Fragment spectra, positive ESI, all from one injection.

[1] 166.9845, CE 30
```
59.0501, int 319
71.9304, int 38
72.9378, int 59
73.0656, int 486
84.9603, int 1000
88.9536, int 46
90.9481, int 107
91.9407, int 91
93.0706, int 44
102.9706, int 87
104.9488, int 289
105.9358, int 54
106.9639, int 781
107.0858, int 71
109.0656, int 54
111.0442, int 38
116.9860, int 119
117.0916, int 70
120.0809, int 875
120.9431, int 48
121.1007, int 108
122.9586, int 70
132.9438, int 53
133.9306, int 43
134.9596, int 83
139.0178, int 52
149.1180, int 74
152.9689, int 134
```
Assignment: Reads as inorganic or metal-containing ion. (p = 0.80). RT = 6.9 min

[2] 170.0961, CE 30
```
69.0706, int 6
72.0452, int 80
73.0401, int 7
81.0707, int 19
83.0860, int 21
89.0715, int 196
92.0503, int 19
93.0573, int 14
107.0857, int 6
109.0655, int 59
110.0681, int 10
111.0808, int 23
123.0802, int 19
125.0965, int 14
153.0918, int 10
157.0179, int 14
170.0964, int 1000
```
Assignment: Ion formula C12H12N+; adduct and structure open. RT = 6.8 min

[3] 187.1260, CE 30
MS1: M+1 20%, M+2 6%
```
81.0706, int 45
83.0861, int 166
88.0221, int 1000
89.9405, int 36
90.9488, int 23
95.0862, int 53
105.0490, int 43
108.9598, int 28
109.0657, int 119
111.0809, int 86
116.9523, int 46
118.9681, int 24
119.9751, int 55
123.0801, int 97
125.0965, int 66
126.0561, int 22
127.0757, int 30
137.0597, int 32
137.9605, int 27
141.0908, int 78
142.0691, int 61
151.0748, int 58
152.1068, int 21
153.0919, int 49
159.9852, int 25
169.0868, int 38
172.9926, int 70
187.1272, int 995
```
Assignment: Ion formula probably C9H19N2S+. This scan alone may not settle the call. (p = 0.72). RT = 7.0 min.
Structure candidates for C9H18N2S [M+H]+, most likely first: 3-cyclohexyl-1,1-dimethylthiourea, CN(C)C(=S)NC1CCCCC1 (0.28); not listed (0.72)
Fragment ions: 81.0706: C6H9+; 83.0861: C6H11+; 88.0221: C3H6NS+ (C6H13N lost); 95.0862: C7H11+ (C2H8N2S lost); 105.0490: C3H9N2S+ (C6H10 lost); 142.0691: C7H12NS+ (C2H7N lost); 187.1272: C9H19N2S+ precursor

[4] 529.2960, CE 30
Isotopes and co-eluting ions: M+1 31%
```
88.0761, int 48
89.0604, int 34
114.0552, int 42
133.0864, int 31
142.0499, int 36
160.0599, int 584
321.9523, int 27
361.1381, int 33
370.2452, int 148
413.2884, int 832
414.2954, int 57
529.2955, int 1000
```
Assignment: Tentatively NCCOCCOCCOCCOCCOCCOCCOCCOCCNC(=O)COCC(=O)O (C22H44N2O12, [M+H]+). (p = 0.67). RT = 6.8 min.
Structure candidates for C22H44N2O12 [M+H]+, most likely first: NCCOCCOCCOCCOCCOCCOCCOCCOCCNC(=O)COCC(=O)O (0.67); not listed (0.33)
Fragment ions: 88.0761: C4H10NO+; 89.0604: C4H9O2+; 114.0552: C5H8NO2+; 142.0499: C6H8NO3+; 370.2452: C16H36NO8+; 413.2884: C18H41N2O8+; 529.2955: C22H45N2O12+ precursor

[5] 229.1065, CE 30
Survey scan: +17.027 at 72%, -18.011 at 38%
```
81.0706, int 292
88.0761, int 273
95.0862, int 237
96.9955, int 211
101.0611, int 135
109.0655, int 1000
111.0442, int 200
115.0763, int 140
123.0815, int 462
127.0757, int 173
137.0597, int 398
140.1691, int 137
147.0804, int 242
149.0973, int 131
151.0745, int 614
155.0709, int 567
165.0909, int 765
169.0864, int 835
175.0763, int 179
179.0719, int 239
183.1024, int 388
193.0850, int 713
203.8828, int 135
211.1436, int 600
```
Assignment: Ion formula probably C11H17O5+. This spectrum alone may not be enough to confirm it. (p = 0.81). RT = 7.0 min.
Fragment ions: 81.0706: C6H9+; 95.0862: C7H11+; 109.0655: C7H9O+; 111.0442: C6H7O2+; 115.0763: C6H11O2+; 123.0815: C8H11O+; 127.0757: C7H11O2+; 137.0597: C8H9O2+ (C3H8O3 lost); 147.0804: C10H11O+ (CH6O4 lost); 149.0973: C10H13O+ (CH4O4 lost); 155.0709: C8H11O3+ (C3H6O2 lost); 165.0909: C10H13O2+ (CH2O2 + H2O lost); 169.0864: C9H13O3+ (C2H4O2 lost); 175.0763: C11H11O2+ (3 H2O lost); 183.1024: C10H15O3+ (CH2O2 lost)

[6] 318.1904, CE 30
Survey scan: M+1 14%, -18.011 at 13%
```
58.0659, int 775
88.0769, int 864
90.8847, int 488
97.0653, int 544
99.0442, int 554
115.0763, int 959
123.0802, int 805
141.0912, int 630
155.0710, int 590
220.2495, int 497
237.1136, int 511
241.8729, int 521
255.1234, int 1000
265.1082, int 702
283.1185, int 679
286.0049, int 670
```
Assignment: Ion formula probably C15H28NO6+. (p = 0.61). RT = 7.1 min.
Fragment ions: 58.0659: C3H8N+; 88.0769: C4H10NO+; 97.0653: C6H9O+; 99.0442: C5H7O2+; 115.0763: C6H11O2+; 123.0802: C8H11O+; 141.0912: C8H13O2+; 155.0710: C8H11O3+; 237.1136: C13H17O4+ (C2H11NO2 lost); 255.1234: C13H19O5+ (C2H9NO lost)

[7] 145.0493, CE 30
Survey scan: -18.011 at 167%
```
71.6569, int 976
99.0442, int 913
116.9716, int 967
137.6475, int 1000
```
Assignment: Ion formula C6H9O4+; adduct and structure open. This scan alone may not settle the call. Much of the strong signal is not assigned to this ion. RT = 7.1 min

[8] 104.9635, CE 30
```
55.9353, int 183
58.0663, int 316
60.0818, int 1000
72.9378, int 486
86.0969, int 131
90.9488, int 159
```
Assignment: Likely iron adduct ion: FeCH5O2+. (p = 0.97). RT = 7.0 min

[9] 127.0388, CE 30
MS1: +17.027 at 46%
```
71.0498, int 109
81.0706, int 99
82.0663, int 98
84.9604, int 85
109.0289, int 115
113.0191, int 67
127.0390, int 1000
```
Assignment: Ion formula probably C6H7O3+. RT = 7.0 min

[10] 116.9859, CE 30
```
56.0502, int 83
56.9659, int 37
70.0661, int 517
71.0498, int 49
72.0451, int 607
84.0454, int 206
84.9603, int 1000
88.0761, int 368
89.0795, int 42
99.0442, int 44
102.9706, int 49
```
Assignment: Precursor loses CH4O to 84.9603. RT = 6.9 min

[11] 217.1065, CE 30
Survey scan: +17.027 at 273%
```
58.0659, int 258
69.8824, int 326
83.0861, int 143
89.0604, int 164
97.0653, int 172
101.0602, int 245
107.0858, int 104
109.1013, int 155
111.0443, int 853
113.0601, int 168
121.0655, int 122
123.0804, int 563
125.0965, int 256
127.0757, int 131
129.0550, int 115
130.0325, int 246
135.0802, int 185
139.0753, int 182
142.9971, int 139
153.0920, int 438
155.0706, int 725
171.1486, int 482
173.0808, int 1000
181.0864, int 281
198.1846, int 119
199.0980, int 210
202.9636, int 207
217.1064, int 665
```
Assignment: Ion formula probably C10H17O5+. (p = 0.84). RT = 7.0 min.
Fragment ions: 83.0861: C6H11+; 89.0604: C4H9O2+; 97.0653: C6H9O+; 101.0602: C5H9O2+; 107.0858: C8H11+; 109.1013: C8H13+; 111.0443: C6H7O2+; 113.0601: C6H9O2+; 121.0655: C8H9O+ (C2H8O4 lost); 123.0804: C8H11O+ (C2H6O4 lost); 125.0965: C8H13O+ (C2H4O4 lost); 127.0757: C7H11O2+ (C3H6O3 lost); 129.0550: C6H9O3+ (C4H8O2 lost); 135.0802: C9H11O+ (CH6O4 lost); 139.0753: C8H11O2+ (C2H6O3 lost); 153.0920: C9H13O2+ (CH2O2 + H2O lost); 155.0706: C8H11O3+ (C2H6O2 lost); 173.0808: C8H13O4+ (C2H4O lost); 181.0864: C10H13O3+ (2 H2O lost); 199.0980: C10H15O4+ (H2O lost); 217.1064: C10H17O5+ precursor

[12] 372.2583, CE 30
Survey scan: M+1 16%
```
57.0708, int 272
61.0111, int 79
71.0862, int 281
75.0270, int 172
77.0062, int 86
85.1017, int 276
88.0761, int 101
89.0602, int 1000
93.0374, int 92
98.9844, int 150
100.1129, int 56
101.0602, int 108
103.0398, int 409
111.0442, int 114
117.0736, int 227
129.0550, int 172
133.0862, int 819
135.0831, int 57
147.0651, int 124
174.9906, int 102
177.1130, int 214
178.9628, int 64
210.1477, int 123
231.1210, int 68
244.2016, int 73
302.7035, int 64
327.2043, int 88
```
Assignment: Ion formula probably C16H38NO8+. This spectrum alone may not be enough to confirm it. (p = 0.73). RT = 6.9 min.
Structure candidates for C16H34O8 [M+NH4]+, most likely first: CCOCCOCCOCCOCCOCCOCCOCCO (0.45); not listed (0.55)
Fragment ions: 57.0708: C4H9+; 71.0862: C5H11+; 85.1017: C6H13+; 89.0602: C4H9O2+; 101.0602: C5H9O2+; 103.0398: C4H7O3+; 111.0442: C6H7O2+; 129.0550: C6H9O3+; 133.0862: C6H13O3+; 147.0651: C6H11O4+; 177.1130: C8H17O4+

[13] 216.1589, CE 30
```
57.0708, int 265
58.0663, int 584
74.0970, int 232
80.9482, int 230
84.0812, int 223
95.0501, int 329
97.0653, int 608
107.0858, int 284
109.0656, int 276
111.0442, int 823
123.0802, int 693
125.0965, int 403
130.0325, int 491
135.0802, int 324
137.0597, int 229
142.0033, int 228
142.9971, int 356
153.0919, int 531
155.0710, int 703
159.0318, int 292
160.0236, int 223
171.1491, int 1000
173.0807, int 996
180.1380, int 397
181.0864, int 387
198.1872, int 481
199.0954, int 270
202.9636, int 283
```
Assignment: Ion formula C11H22NO3+; adduct and structure open. RT = 6.9 min

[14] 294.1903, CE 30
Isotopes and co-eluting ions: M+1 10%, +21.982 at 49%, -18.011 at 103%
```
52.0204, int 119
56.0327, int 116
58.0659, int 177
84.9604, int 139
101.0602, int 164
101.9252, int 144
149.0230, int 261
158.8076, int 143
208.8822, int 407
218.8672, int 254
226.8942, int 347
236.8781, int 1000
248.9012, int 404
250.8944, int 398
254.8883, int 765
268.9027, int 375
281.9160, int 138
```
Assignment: Reads as inorganic or metal-containing ion. (p = 0.80). RT = 6.9 min

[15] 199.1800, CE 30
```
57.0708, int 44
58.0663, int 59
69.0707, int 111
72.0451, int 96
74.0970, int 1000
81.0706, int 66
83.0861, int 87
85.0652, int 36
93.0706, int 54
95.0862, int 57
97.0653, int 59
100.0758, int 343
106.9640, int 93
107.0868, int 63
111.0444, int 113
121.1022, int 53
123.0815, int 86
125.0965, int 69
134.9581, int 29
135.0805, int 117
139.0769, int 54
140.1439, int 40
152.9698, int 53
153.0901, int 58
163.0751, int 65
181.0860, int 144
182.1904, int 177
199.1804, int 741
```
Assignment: Likely formula C11H22N2O ([M+H]+, ion C11H23N2O+). (p = 0.88). RT = 7.1 min.
Structure candidates for C11H22N2O [M+H]+, most likely first: 3-cyclohexyl-1,1-diethylurea, CCN(CC)C(=O)NC1CCCCC1 (0.42); 3-(cyclopentylmethyl)-1,1-diethylurea, CCN(CC)C(=O)NCC1CCCC1 (0.06); not listed (0.52)
Fragment ions: 57.0708: C4H9+; 58.0663: C3H8N+; 69.0707: C5H9+; 72.0451: C3H6NO+; 74.0970: C4H12N+; 81.0706: C6H9+; 83.0861: C6H11+; 93.0706: C7H9+; 95.0862: C7H11+; 97.0653: C6H9O+; 100.0758: C5H10NO+ (C6H13N lost); 107.0868: C8H11+ (C3H12N2O lost); 121.1022: C9H13+ (C2H10N2O lost); 125.0965: C8H13O+ (C3H10N2 lost); 199.1804: C11H23N2O+ precursor

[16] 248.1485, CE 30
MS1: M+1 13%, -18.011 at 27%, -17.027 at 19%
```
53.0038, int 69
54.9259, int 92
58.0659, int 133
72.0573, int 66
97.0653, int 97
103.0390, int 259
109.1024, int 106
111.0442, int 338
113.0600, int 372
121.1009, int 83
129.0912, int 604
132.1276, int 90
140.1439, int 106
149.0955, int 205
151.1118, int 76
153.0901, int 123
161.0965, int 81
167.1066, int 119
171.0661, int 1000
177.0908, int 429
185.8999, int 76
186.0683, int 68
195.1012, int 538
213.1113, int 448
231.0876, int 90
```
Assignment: Likely formula C11H18O5 ([M+NH4]+, ion C11H22NO5+). (p = 0.87). RT = 7.0 min.
Fragment ions: 97.0653: C6H9O+; 103.0390: C4H7O3+; 109.1024: C8H13+; 111.0442: C6H7O2+; 113.0600: C6H9O2+; 121.1009: C9H13+; 129.0912: C7H13O2+; 151.1118: C10H15O+ (CH7NO4 lost); 167.1066: C10H15O2+ (CH7NO3 lost); 171.0661: C8H11O4+ (C3H11NO lost); 177.0908: C11H13O2+ (H9NO3 lost); 195.1012: C11H15O3+ (2 H2O + NH3 lost)

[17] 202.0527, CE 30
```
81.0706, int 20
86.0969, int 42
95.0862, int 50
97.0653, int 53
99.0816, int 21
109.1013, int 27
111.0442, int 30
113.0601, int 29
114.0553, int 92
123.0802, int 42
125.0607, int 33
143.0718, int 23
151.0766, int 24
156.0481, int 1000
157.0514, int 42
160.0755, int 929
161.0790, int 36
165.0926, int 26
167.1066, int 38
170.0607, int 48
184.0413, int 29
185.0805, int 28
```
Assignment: Likely formula C8H11NO3S ([M+H]+, ion C8H12NO3S+). (p = 0.88). RT = 6.9 min.
Fragment ions: 86.0969: C5H12N+; 95.0862: C7H11+; 97.0653: C6H9O+; 114.0553: C5H8NO2+ (C3H4OS lost); 123.0802: C8H11O+ (HNO2S lost); 156.0481: C7H10NOS+ (CH2O2 lost)

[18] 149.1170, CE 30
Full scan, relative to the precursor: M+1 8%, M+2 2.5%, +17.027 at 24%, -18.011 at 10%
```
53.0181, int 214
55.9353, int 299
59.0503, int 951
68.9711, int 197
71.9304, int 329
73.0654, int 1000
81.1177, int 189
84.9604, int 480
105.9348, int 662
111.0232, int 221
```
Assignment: Ion formula probably C7H17O3+. This scan alone may not settle the call. RT = 7.0 min

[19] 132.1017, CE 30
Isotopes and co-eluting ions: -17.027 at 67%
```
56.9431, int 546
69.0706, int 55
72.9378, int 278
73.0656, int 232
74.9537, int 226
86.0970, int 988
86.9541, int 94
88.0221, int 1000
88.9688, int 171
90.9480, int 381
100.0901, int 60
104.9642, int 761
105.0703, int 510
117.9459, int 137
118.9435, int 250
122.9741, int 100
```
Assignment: Ion formula C6H14NO2+; adduct and structure open. Much of the strong signal is not assigned to this ion. RT = 7.0 min

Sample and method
Organism or sample type: Homo sapiens
Instrument: Agilent 6545 QTOF
Genotype: KDM2B knockdown (shKDM2B)
Material: breast cancer cells
Extract: 80% methanol
Strain: MDA-MB-231
Sample: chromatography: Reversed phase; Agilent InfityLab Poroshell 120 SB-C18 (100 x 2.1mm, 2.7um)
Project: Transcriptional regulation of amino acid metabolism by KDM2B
